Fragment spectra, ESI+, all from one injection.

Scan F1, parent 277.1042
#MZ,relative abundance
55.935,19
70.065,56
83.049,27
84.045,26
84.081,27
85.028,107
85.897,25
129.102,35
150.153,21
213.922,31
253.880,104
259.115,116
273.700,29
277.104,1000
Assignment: By mass alone: 85.028 C4H5O2+, 84.081 C5H10N+, 84.045 C4H6NO+, 83.049 C5H7O+, 70.065 C4H8N+. Retention 44 s.

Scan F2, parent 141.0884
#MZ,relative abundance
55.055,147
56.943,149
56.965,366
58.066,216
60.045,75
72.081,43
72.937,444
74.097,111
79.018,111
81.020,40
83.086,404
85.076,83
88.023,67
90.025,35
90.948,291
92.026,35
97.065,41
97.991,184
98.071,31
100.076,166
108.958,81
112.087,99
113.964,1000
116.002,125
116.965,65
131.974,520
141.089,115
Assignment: By mass alone: 112.087 C5H10N3+, 100.076 C5H10NO+, 85.076 C4H9N2+, 74.097 C4H12N+. Retention 52 s.

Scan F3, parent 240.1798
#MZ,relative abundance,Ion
89.060,638,C4H9O2+
107.070,79,C4H11O3+ (piece *OCCOCCO)
133.086,400,
151.097,42,C6H15O4+ (piece *OCCOCCOCCO)
177.113,60,
195.123,1000,C8H19O5+ (C2H7N lost)
196.126,46,
222.077,33,
Assignment: Likely 3,6,9,12-Tetraoxatetradecan-1-ol, CCOCCOCCOCCOCCO (C10H22O5, [M+NH4]+). Likely class: Organooxygen compounds. Estimated probability 0.73. Retention 30 s.
Ranked candidates for C10H22O5 [M+NH4]+: 3,6,9,12-Tetraoxatetradecan-1-ol, CCOCCOCCOCCOCCO: 73% | something else: 27%

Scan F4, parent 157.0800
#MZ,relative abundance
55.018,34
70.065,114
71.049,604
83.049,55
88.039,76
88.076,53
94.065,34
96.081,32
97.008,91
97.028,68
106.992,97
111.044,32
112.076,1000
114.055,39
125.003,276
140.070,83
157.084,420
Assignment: By mass alone: 70.065 C4H8N+. Retention 33 s.

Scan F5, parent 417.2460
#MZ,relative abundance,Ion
60.056,55,
70.065,475,C4H8N+
86.097,803,C5H12N+
128.855,52,
156.113,86,C7H14N3O+
158.093,76,C6H12N3O2+
175.119,398,C6H15N4O2+
228.121,85,C9H16N4O3+•
229.125,72,
244.972,57,
271.177,65,C12H23N4O3+
272.970,54,
417.245,1000,C17H33N6O6+ (precursor)
Assignment: Likely formula C17H32N6O6 ([M+H]+, ion C17H33N6O6+). Likely class: Polypeptides. Estimated probability 0.94. Retention 44 s.
Ranked candidates for C17H32N6O6 [M+H]+: glutamylleucylarginine, CC(C)CC(NC(=O)C(N)CCC(=O)O)C(=O)NC(CCCN=C(N)N)C(=O)O: 9% | CC(C)CC(NC(=O)CCC(N)C(=O)O)C(=O)NC(CCCN=C(N)N)C(=O)O: 6% | leucylglutamylarginine, CC(C)CC(N)C(=O)NC(CCC(=O)O)C(=O)NC(CCCN=C(N)N)C(=O)O: 4% | something else: 81%

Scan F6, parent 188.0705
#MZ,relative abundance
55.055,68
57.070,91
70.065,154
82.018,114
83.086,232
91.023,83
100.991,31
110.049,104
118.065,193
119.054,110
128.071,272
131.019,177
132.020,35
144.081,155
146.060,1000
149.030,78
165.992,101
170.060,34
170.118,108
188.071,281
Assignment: The ion is C11H10NO2+. Retention 52 s.

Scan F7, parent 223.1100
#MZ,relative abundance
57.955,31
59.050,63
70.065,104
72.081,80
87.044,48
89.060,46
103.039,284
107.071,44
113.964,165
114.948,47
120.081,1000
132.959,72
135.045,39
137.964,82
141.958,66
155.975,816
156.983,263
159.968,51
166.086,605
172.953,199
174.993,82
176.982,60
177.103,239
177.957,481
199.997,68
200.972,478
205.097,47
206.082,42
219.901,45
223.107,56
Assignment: By mass alone: 103.039 C4H7O3+, 72.081 C4H10N+, 70.065 C4H8N+, 59.050 C3H7O+. Retention 48 s.

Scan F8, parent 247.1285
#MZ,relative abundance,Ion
70.065,137,C4H8N+
72.081,1000,C4H10N+
83.049,42,C5H7O+
84.044,426,C4H6NO+
85.028,36,
86.097,79,C5H12N+
118.086,768,C5H12NO2+
128.071,45,C6H10NO2+
130.050,215,C5H8NO3+
130.086,41,C6H12NO2+
156.102,56,C8H14NO2+ (C2H5NO3 lost)
171.982,45,
184.097,291,C9H14NO3+ (CH5NO2 lost)
189.992,41,
200.128,104,
230.102,202,C10H16NO5+ (NH3 lost)
247.130,112,C10H19N2O5+ (precursor)
Assignment: [M+H]+ of C10H18N2O5; best candidate, uncertain: gamma-glutamylvaline, CC(C)C(NC(=O)CCC(N)C(=O)O)C(=O)O. Likely class: Carboxylic acids and derivatives. Estimated probability 0.69. Retention 27 s.
Ranked candidates for C10H18N2O5 [M+H]+: gamma-glutamylvaline, CC(C)C(NC(=O)CCC(N)C(=O)O)C(=O)O: 69% | 2-amino-5-[[(1S)-1-carboxybutyl]amino]-5-oxopentanoic acid, CCCC(NC(=O)CCC(N)C(=O)O)C(=O)O: 4% | something else: 27%

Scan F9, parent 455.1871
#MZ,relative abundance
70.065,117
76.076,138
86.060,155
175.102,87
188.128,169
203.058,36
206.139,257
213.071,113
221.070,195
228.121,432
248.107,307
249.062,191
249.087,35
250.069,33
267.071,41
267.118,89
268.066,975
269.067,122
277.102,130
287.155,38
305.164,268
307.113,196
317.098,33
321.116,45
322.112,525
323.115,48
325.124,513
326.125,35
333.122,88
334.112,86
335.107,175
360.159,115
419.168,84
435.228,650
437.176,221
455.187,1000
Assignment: Precursor loses H2O to 437.176. By mass alone: 86.060 C4H8NO+, 76.076 C3H10NO+, 70.065 C4H8N+. Retention 33 s.

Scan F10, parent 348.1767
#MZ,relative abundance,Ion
60.045,143,C2H6NO+
70.065,346,C4H8N+
84.044,60,C4H6NO+
86.097,1000,C5H12N+
102.055,122,C4H8NO2+
126.055,371,C6H8NO2+
127.087,36,
129.102,37,
132.102,827,C6H14NO2+
140.070,32,
144.066,66,C6H10NO3+
154.050,119,C7H8NO3+
158.955,31,
171.077,320,C7H11N2O3+
173.128,42,C8H17N2O2+
181.060,39,
188.128,148,C9H18NO3+
189.087,295,C7H13N2O4+
199.071,231,C8H11N2O4+
217.081,194,C8H13N2O5+
219.135,141,C9H19N2O4+
330.129,93,
Assignment: [M+H]+ of C14H25N3O7; a weak lead is Ser-Glu-Ile, CCC(C)C(NC(=O)C(CCC(=O)O)NC(=O)C(N)CO)C(=O)O or something close to it. Estimated probability 0.50. Retention 46 s.
Ranked candidates for C14H25N3O7 [M+H]+: Ser-Glu-Ile, CCC(C)C(NC(=O)C(CCC(=O)O)NC(=O)C(N)CO)C(=O)O: 11% | Ser-Glu-Leu, CC(C)CC(NC(=O)C(CCC(=O)O)NC(=O)C(N)CO)C(=O)O: 11% | something else: 78%

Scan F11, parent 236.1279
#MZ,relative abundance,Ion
55.935,83,
57.070,105,C4H9+
83.086,42,C6H11+
119.073,146,C8H9N+•
120.081,236,C8H10N+
132.081,303,C9H10N+
161.961,133,
166.087,227,C9H12NO2+ (C4H6O lost)
172.112,90,C12H14N+ (CH2O2 + H2O lost)
178.086,114,C10H12NO2+ (C3H6O lost)
179.972,115,
190.123,1000,C12H16NO+ (CH2O2 lost)
191.128,30,
200.071,61,
201.922,30,
213.923,165,
236.127,175,C13H18NO3+ (precursor)
Assignment: [M+H]+ of C13H17NO3; best candidate, uncertain: 2-(3-oxobutylamino)-3-phenylpropanoic acid, CC(=O)CCNC(Cc1ccccc1)C(=O)O. Likely class: Carboxylic acids and derivatives. Estimated probability 0.62. Retention 50 s.
Ranked candidates for C13H17NO3 [M+H]+: 2-(3-oxobutylamino)-3-phenylpropanoic acid, CC(=O)CCNC(Cc1ccccc1)C(=O)O: 62% | something else: 38%

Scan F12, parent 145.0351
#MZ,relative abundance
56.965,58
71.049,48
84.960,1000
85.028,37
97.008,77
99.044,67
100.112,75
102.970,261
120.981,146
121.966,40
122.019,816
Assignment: By mass alone: 99.044 C5H7O2+. Retention 40 s.

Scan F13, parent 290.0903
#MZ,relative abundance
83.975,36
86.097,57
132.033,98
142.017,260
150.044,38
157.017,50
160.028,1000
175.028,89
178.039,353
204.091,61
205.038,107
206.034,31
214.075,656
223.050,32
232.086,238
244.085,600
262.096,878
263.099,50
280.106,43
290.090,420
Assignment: Reads as metal adduct ion. Estimated probability 0.71. Retention 34 s.

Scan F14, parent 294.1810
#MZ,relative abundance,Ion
70.065,398,C4H8N+
84.081,1000,C5H10N+
101.107,59,C5H13N2+
120.081,78,C8H10N+
129.102,266,C6H13N2O+
130.086,37,
147.076,31,
147.113,85,C6H15N2O2+
277.154,70,C15H21N2O3+ (NH3 lost)
294.180,153,C15H24N3O3+ (precursor)
Assignment: [M+H]+ of C15H23N3O3; a weak lead is Lysylphenylalanine, NCCCCC(N)C(=O)NC(Cc1ccccc1)C(=O)O or something close to it. Likely class: Carboxylic acids and derivatives. Estimated probability 0.56. Retention 27 s.
Ranked candidates for C15H23N3O3 [M+H]+: Lysylphenylalanine, NCCCCC(N)C(=O)NC(Cc1ccccc1)C(=O)O: 56% | phenylalanyllysine, NCCCCC(NC(=O)C(N)Cc1ccccc1)C(=O)O: 6% | something else: 38%

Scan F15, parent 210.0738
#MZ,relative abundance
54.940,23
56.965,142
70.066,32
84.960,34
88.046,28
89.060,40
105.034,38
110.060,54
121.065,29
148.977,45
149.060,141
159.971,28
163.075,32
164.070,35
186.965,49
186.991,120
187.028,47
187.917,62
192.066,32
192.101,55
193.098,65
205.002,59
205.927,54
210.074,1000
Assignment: The ion is C8H13NNaO4+. This ion alone may not settle the call. Retention 42 s.

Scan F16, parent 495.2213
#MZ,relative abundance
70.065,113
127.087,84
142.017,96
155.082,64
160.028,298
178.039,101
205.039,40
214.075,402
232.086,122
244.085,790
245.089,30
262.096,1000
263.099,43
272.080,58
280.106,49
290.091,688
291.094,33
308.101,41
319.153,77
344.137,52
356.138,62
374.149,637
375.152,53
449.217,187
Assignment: Precursor loses CH2O2 to 449.217. By mass alone: 155.082 C7H11N2O2+, 127.087 C6H11N2O+, 70.065 C4H8N+. Retention 32 s.

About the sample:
Source: Homo sapiens
Acquired on: Q Exactive
Preparation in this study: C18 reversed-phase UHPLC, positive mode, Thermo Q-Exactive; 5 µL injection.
Run details: time: 10:00; method: C18 reversed-phase, positive mode, Q Exactive
Study: SEED - - part 1 Jan 2018
